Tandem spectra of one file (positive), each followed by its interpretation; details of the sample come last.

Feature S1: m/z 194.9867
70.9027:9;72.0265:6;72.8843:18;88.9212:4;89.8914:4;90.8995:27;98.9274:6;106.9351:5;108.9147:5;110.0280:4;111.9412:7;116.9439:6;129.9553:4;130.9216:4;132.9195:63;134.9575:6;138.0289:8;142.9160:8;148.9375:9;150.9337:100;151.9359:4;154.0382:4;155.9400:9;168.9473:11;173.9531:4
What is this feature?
Likely inorganic or metal-containing ion. Elutes at 125 s.

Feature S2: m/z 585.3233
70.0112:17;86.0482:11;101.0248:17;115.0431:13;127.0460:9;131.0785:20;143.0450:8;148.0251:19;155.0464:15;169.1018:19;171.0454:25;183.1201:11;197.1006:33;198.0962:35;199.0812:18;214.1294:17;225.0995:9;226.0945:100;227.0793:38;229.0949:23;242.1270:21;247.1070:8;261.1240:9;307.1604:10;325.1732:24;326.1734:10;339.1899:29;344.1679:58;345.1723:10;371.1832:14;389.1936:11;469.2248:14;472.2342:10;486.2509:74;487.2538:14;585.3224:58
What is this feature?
Not annotated. Elutes at 157 s.

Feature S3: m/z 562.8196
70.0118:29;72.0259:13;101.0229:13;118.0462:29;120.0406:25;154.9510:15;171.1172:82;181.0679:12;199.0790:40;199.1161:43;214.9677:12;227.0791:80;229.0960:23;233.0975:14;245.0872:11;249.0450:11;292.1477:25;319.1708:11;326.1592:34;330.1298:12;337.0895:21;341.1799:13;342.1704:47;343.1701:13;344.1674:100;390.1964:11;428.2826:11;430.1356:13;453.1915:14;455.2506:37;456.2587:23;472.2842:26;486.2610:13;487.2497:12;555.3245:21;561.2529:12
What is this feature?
Unassigned. Elutes at 206 s.

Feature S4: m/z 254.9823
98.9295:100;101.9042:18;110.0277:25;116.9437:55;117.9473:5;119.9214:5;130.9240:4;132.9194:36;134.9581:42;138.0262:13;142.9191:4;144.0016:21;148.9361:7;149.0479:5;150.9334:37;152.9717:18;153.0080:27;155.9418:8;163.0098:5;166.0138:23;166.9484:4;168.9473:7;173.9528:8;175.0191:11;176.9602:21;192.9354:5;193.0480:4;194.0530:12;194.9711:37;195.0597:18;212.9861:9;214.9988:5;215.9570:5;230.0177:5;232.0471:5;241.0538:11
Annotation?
Likely inorganic or metal-containing ion. Elutes at 139 s.

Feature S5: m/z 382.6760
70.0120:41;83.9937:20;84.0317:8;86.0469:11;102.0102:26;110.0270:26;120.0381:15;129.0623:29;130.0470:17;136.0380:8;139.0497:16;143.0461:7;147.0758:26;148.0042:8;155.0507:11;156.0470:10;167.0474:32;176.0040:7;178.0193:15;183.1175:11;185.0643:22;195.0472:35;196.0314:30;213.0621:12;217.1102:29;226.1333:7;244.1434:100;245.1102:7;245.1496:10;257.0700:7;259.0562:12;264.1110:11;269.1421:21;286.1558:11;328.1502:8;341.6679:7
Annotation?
No annotation. Elutes at 151 s.

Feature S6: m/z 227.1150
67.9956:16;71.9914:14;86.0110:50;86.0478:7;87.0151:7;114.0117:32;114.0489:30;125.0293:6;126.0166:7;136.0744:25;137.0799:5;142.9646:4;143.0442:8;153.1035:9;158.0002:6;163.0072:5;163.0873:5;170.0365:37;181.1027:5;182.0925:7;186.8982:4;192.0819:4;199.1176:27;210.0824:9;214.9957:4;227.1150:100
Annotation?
Losses from the precursor: CH3NO to 182.0925. Elutes at 135 s.

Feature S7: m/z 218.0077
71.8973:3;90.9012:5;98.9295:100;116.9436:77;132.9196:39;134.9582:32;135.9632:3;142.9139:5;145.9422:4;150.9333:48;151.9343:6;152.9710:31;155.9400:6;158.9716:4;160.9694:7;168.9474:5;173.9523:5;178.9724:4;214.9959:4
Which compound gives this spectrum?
Likely inorganic or metal-containing ion. Elutes at 110 s.

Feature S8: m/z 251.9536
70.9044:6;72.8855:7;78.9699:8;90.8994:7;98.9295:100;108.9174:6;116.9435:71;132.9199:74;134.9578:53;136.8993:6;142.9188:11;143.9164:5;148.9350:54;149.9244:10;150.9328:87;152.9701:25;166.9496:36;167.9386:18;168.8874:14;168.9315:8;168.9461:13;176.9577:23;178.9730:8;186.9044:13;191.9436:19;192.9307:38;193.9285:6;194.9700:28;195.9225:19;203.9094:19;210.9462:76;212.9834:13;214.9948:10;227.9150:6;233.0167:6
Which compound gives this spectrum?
Likely inorganic or metal-containing ion. Elutes at 105 s.

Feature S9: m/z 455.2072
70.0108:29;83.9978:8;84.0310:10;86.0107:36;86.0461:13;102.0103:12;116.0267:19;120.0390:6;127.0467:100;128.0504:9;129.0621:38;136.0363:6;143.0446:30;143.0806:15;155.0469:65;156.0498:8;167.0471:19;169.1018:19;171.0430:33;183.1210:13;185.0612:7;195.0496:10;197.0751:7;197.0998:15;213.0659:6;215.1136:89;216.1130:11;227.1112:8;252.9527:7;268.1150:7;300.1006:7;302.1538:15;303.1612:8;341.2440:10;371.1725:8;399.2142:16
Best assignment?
Unassigned. Elutes at 143 s.

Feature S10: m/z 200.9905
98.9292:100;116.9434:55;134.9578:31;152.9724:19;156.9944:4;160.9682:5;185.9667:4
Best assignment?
Likely inorganic or metal-containing ion. Elutes at 102 s.

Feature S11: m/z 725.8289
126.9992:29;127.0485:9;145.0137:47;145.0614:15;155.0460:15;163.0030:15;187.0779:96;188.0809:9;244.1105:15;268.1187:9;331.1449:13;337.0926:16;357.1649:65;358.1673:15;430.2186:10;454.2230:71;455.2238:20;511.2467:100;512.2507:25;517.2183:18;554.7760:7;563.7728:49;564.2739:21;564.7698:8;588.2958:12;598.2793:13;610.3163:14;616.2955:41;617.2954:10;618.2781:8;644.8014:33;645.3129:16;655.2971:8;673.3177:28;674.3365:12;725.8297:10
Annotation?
Losses from the precursor: C6H10O5 to 563.7728. Elutes at 136 s.

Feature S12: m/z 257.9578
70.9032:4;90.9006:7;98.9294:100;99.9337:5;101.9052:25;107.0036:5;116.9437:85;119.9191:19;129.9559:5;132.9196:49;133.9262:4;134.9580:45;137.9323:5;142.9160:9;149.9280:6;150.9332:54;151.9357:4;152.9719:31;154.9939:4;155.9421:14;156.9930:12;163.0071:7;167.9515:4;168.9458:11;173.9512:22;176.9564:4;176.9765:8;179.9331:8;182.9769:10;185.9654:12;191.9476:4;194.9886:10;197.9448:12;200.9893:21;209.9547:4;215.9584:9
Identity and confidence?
Likely inorganic or metal-containing ion. Elutes at 124 s.

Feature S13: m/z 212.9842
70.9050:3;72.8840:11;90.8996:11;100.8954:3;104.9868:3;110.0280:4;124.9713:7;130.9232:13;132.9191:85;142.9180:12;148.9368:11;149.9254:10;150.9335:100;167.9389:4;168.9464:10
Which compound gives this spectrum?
Likely inorganic or metal-containing ion. Elutes at 103 s.

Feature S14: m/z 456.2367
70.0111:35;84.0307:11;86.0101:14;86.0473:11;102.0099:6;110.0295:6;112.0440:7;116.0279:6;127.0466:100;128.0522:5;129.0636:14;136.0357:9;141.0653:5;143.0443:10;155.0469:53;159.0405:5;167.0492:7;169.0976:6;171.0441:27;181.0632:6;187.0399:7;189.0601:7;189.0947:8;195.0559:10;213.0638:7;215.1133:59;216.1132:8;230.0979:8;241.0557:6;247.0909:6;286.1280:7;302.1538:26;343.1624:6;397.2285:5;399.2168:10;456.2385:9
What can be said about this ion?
No annotation. Elutes at 145 s.

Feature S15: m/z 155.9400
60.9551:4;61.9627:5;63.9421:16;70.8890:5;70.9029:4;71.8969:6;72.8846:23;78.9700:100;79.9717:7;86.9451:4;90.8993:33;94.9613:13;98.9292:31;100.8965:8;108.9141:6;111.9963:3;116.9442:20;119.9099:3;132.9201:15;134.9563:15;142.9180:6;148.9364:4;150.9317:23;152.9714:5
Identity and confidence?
Likely inorganic or metal-containing ion. Elutes at 120 s.

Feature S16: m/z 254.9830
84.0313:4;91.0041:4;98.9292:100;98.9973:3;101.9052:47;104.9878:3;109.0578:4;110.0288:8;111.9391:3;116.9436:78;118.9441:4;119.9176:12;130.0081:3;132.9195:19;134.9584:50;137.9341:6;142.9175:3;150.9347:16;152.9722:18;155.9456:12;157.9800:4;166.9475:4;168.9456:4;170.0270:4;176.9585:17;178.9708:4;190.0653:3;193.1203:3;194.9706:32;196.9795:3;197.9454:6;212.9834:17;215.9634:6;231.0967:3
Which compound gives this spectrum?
Likely inorganic or metal-containing ion. Elutes at 205 s.

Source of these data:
Species: Bifidobacterium longum subsp. infantis
Acquired on: impact HD
Preparation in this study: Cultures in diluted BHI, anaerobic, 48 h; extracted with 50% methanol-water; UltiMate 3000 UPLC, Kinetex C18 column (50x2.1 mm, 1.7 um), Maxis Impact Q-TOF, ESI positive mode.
Strain: ATCC 15697
Extract: 50% methanol-water
Treatment: coffee extract
Setting: anaerobic
Medium: diluted BHI
Time: 48 h
Study: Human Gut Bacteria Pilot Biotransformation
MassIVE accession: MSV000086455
